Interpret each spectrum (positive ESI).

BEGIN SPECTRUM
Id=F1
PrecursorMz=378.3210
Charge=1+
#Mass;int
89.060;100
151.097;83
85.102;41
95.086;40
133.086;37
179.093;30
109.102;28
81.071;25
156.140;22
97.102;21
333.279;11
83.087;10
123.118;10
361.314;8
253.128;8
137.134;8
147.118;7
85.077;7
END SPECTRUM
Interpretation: C20H44NO5+; most likely C20H40O5 as [M+NH4]+. No structure assigned. Retention 5.8 min.
Peak assignments: 81.071 C6H9+; 83.087 C6H11+; 85.102 C6H13+; 95.086 C7H11+; 97.102 C7H13+; 109.102 C8H13+; 123.118 C9H15+; 137.134 C10H17+; 151.097 C6H15O4+

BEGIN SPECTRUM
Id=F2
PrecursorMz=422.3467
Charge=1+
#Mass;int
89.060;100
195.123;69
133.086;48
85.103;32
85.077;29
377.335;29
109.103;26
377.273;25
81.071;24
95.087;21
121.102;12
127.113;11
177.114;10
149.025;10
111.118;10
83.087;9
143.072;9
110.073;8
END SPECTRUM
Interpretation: C22H48NO6+; most likely C22H44O6 as [M+NH4]+. No structure assigned. A better scan would help confirm this. Retention 5.8 min.
Peak assignments: 81.071 C6H9+; 83.087 C6H11+; 95.087 C7H11+; 121.102 C9H13+; 127.113 C8H15O+; 195.123 C8H19O5+

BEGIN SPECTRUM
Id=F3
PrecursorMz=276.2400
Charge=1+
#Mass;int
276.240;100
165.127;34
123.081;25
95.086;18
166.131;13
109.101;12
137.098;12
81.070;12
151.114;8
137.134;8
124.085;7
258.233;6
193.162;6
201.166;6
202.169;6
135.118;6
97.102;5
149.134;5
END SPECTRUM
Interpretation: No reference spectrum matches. No confident formula. Low-mass fragments fit 109.101 C8H13+, 95.086 C7H11+, 81.070 C6H9+. Retention 5.8 min.

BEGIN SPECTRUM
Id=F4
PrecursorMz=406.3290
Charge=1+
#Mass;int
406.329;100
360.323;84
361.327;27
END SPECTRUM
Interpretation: C23H45NNaO3+; most likely C23H45NO3 as [M+Na]+. No structure assigned. Another ion of the same compound would help confirm this. Retention 5.9 min.
Peak assignments: 360.323 C22H43NNaO+ (CH2O2 lost); 406.329 precursor

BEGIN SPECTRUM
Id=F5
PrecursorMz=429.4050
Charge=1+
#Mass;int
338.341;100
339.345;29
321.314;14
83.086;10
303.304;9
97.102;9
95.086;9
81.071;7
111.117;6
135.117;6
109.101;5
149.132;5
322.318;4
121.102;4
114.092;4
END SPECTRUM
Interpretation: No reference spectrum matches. Formula candidates: C25H53N2O3+ (78% of fragment height). Low-mass fragments fit 135.117 C10H15+, 111.117 C8H15+, 109.101 C8H13+, 97.102 C7H13+, 95.086 C7H11+, 83.086 C6H11+, 81.071 C6H9+. Retention 5.9 min.

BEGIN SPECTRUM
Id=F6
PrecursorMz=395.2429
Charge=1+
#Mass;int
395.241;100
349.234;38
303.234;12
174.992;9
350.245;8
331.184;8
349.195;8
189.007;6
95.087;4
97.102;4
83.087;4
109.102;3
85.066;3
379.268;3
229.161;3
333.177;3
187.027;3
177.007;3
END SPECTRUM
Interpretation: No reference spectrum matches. No confident formula. Low-mass fragments fit 97.102 C7H13+. Retention 5.9 min.

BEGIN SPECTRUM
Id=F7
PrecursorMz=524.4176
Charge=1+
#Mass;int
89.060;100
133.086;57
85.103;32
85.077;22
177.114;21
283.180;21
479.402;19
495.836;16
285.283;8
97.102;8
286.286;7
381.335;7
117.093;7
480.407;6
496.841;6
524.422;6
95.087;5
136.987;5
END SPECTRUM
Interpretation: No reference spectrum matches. No confident formula. Low-mass fragments fit 97.102 C7H13+, 89.060 C4H9O2+. Possible markers: 89.060 (polyethylene glycol unit). Retention 5.9 min.

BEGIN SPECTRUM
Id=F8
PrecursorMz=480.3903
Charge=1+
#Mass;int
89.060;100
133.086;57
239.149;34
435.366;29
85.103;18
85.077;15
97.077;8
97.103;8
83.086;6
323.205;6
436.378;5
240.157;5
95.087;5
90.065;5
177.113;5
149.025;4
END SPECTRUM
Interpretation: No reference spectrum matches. Formula candidates: C25H54NO7+ (43% of fragment height). Low-mass fragments fit 133.086 C6H13O3+, 97.077 C5H9N2+, 89.060 C4H9O2+, 83.086 C6H11+. Possible markers: 133.086 (polyethylene glycol unit), 89.060 (polyethylene glycol unit). Retention 5.9 min.

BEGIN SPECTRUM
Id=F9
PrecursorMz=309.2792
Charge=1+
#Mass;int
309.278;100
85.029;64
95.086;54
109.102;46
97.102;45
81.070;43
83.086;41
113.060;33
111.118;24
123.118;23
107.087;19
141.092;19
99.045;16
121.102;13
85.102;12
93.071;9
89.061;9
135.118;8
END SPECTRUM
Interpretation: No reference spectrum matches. Formula candidates: C20H37O2+ (62% of fragment height). Top candidate: [M+H]+ of C20H36O2. Under C20H37O2+: fragments: 141.092 C8H13O2+, 121.102 C9H13+, 113.060 C6H9O2+, 109.102 C8H13+, 107.087 C8H11+, 99.045 C5H7O2+, 97.102 C7H13+, 95.086 C7H11+, 93.071 C7H9+, 85.102 C6H13+, 85.029 C4H5O2+, 83.086 C6H11+, 81.070 C6H9+. Retention 5.9 min.

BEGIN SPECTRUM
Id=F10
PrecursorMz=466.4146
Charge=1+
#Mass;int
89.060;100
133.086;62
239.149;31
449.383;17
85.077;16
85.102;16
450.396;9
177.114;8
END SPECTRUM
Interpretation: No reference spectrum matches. No confident formula. Low-mass fragments fit 89.060 C4H9O2+, 85.102 C6H13+, 85.077 C4H9N2+. Possible markers: 89.060 (polyethylene glycol unit). Retention 5.9 min.

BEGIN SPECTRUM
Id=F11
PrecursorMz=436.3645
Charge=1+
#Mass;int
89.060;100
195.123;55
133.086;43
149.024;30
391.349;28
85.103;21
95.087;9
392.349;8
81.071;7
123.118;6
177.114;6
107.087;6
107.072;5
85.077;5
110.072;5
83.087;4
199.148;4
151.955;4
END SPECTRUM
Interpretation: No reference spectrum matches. Formula candidates: C23H50NO6+ (47% of fragment height). Low-mass fragments fit 89.060 C4H9O2+. Possible markers: 89.060 (polyethylene glycol unit). Retention 5.9 min.

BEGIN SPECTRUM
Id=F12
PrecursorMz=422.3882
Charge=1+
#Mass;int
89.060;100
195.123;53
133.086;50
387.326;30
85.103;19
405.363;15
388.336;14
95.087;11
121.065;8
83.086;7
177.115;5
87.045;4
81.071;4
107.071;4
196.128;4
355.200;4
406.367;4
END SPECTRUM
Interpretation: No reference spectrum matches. No confident formula. Losses from the precursor: NH3 to 405.363. Low-mass fragments fit 121.065 C8H9O+, 89.060 C4H9O2+, 83.086 C6H11+. Possible markers: 89.060 (polyethylene glycol unit). Retention 5.9 min.

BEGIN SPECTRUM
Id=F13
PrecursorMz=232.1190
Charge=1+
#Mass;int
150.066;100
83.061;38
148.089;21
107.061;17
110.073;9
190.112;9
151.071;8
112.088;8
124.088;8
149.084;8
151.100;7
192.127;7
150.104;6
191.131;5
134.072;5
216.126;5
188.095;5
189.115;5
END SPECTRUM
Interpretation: Ion formula probably C11H14N5O+. The call may need more than this one scan. Retention 5.9 min.
Peak assignments: 83.061 C4H7N2+; 107.061 C6H7N2+; 134.072 C7H8N3+ (C4H6N2O lost); 150.066 C7H8N3O+ (C4H6N2 lost); 189.115 C10H13N4+ (HNCO lost)

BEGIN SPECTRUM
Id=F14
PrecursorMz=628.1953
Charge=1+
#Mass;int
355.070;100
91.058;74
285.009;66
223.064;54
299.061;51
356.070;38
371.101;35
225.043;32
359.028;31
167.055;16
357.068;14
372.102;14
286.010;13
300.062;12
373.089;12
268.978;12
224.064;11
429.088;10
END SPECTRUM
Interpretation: Reads as siloxane background ion. Retention 5.9 min.

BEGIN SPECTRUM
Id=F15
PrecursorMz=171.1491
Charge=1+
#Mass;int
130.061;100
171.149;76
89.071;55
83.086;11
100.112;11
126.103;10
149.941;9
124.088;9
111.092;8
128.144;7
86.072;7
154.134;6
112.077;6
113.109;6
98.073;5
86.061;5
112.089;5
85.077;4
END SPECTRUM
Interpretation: Ion formula probably C9H19N2O+. Retention 5.9 min.

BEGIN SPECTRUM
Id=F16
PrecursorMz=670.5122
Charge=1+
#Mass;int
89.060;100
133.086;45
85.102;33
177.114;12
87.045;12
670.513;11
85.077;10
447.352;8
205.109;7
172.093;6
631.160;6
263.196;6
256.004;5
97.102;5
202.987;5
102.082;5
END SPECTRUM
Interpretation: Ion formula probably C34H72NO11+. Retention 5.9 min.
Ranked candidates: CCCCCCCCCCCCCCCC(=O)OCCOCCOCCOCCOCCOCCOCCOCCOCCO as [M+NH4]+, p=10%; CCCCCCCCCCCCCOCCOCCOCCOCCOCCOCCOCCOCCOCCC(=O)OCC as [M+NH4]+, p=10%; CCCCCCCCCCCCCCCOCCOCCOCCOCCOCCOCCOCCOCCOCCC(=O)O as [M+NH4]+, p=6%; CCCCCCCCCCCCOCCOCCOCCOCCOCCOCCOCCOCCOCCOCCOCCN as [M+H]+, p=6%; other, p=68%
Peak assignments: 85.102 C6H13+; 87.045 C4H7O2+; 89.060 C4H9O2+; 97.102 C7H13+; 133.086 C6H13O3+; 670.513 precursor

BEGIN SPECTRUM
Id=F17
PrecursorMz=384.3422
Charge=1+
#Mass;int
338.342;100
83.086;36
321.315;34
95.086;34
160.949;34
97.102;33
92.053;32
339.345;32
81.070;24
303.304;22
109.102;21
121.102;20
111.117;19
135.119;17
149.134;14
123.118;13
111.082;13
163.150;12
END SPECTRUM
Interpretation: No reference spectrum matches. No confident formula. Low-mass fragments fit 121.102 C9H13+, 111.117 C8H15+, 109.102 C8H13+, 97.102 C7H13+, 95.086 C7H11+, 83.086 C6H11+, 81.070 C6H9+. Retention 6.0 min.

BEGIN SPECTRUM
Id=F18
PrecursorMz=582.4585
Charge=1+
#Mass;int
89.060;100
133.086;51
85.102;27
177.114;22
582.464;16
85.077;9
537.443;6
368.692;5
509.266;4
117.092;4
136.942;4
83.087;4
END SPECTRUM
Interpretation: Ion formula C30H64NO9+; adduct and structure open. Likely class: Fatty Acyls. A better scan would help confirm this. Retention 6.0 min.
Peak assignments: 83.087 C6H11+; 85.102 C6H13+; 89.060 C4H9O2+; 117.092 C6H13O2+; 133.086 C6H13O3+; 177.114 C11H15NO+•; 582.464 precursor

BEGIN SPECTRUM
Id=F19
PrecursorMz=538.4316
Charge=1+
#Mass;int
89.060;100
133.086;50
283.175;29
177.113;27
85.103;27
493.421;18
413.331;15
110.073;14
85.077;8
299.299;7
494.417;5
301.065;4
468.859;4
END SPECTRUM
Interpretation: C28H60NO8+; most likely C28H56O8 as [M+NH4]+. No structure assigned. Retention 6.0 min.
Ranked candidates for C28H56O8 [M+NH4]+: CCCCCCCCCCCCCCCC(=O)OCCOCCOCCOCCOCCOCCO, p=34%; other, p=66%
Peak assignments: 283.175 C12H27O7+

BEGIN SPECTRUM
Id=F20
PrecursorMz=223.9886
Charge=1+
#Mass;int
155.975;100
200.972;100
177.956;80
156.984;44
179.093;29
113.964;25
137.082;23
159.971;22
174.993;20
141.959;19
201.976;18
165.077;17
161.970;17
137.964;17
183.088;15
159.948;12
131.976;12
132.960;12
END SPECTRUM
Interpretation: Reads as inorganic or metal-containing ion. Retention 6.0 min.

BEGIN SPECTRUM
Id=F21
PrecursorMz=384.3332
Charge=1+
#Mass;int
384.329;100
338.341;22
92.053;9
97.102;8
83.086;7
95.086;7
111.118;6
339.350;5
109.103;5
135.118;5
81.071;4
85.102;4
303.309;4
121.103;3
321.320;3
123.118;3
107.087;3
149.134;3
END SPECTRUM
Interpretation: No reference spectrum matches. No confident formula. Low-mass fragments fit 97.102 C7H13+, 95.086 C7H11+, 83.086 C6H11+. Retention 6.0 min.

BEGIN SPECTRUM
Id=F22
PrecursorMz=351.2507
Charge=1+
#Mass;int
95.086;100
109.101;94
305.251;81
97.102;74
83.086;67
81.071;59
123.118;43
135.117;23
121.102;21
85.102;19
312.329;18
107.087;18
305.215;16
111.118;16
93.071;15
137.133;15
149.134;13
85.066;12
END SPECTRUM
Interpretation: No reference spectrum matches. No confident formula. Low-mass fragments fit 137.133 C10H17+, 135.117 C10H15+, 121.102 C9H13+, 111.118 C8H15+, 109.101 C8H13+, 97.102 C7H13+, 95.086 C7H11+, 85.102 C6H13+, 83.086 C6H11+. Retention 6.0 min.

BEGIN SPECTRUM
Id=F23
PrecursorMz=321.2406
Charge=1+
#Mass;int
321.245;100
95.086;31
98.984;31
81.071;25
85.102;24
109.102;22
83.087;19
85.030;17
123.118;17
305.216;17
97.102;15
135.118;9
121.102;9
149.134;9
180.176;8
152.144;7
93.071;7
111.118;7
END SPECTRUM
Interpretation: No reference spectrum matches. No confident formula. Low-mass fragments fit 111.118 C8H15+, 95.086 C7H11+. Retention 6.1 min.

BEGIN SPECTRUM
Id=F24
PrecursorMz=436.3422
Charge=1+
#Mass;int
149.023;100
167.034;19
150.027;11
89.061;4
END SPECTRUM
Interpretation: C26H46NO4+; most likely C26H42O4 as [M+NH4]+. No structure assigned. Likely class: Benzene and substituted derivatives. Retention 6.1 min.
Ranked candidates for C26H42O4 [M+NH4]+: Dinonyl phthalate, CCCCCCCCCOC(=O)c1ccccc1C(=O)OCCCCCCCCC, p=10%; dinonan-2-yl benzene-1,3-dicarboxylate, CCCCCCCC(C)OC(=O)c1cccc(C(=O)OC(C)CCCCCCC)c1, p=3%; Di(2,6-dimethyl-4-heptyl) phthalate, CC(C)CC(CC(C)C)OC(=O)c1ccccc1C(=O)OC(CC(C)C)CC(C)C, p=3%; other, p=84%
Peak assignments: 149.023 C8H5O3+; 167.034 C8H7O4+

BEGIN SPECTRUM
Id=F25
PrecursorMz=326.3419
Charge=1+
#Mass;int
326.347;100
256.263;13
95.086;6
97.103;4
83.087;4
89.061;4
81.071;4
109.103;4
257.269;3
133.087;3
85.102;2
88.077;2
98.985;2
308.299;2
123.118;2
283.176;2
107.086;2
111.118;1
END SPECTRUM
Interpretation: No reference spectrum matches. No confident formula. Low-mass fragments fit 123.118 C9H15+, 107.086 C8H11+, 95.086 C7H11+, 88.077 C4H10NO+, 85.102 C6H13+. Retention 6.1 min.

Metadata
Instrument: Orbitrap (Q-Exactive)
Study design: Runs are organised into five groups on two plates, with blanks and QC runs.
Run details: run type: blank
Repository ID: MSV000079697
